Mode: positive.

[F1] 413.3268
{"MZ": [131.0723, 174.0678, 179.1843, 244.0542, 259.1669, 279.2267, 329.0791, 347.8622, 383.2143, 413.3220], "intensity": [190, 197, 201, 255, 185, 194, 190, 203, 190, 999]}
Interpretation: Ion formula probably C22H46NaO5+. This ion alone may not settle the call. Retention 7.4 min.

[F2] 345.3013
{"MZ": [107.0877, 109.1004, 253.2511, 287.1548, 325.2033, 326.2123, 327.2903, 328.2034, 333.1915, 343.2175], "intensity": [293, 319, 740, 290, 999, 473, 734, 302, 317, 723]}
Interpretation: Ion formula probably C20H41O4+. Some main peaks are unassigned, so the spectrum may be mixed. Retention 7.4 min.

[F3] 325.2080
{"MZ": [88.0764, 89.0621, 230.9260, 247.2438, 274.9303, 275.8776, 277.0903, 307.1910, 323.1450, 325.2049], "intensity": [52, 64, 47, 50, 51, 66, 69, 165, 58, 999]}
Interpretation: Unassigned. Retention 7.5 min.

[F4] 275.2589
{"MZ": [93.0688, 149.1409, 171.1424, 195.9460, 239.2622, 256.9660, 257.2474, 258.2481, 262.0407, 275.2608], "intensity": [72, 61, 71, 70, 47, 50, 999, 64, 41, 348], "label": ["C7H9+", "", "", "", "", "", "C16H33O2+ (loss of H2O)", "", "", "C16H35O3+ (precursor)"]}
Interpretation: Likely formula C16H34O3 ([M+H]+, ion C16H35O3+). This scan alone may not settle the call. Retention 7.6 min.

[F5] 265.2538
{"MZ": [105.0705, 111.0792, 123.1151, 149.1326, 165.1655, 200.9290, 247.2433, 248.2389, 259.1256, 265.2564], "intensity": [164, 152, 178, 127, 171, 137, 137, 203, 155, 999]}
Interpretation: Neutral losses: H2O to 247.2433. Retention 7.8 min.

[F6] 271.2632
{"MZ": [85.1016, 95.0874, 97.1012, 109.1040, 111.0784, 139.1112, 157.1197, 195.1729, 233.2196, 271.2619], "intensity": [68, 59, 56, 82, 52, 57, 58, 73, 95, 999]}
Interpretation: Ion formula probably C17H35O2+. This scan alone may not settle the call. Retention 7.8 min.

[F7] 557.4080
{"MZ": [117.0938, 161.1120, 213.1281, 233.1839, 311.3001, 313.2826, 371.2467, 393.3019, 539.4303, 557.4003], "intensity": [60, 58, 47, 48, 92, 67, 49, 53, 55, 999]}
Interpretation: The ion is C29H58NaO8+. This ion alone may not settle the call. Retention 7.9 min.

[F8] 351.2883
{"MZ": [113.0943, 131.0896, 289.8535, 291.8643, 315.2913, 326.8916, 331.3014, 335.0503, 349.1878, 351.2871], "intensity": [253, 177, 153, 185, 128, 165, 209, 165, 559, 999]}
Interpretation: The ion is C20H40NaO3+. This ion alone may not settle the call. Some main peaks are unassigned, so the spectrum may be mixed. Retention 8.1 min.

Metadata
Species: Homo sapiens
Acquired on: maXis
Extract: ethanol-water 1:1
Clinical group: healthy
Material: facial skin swab
Method: C18 reverse phase, ESI positive, maXis
Study: Shiseido skin samples
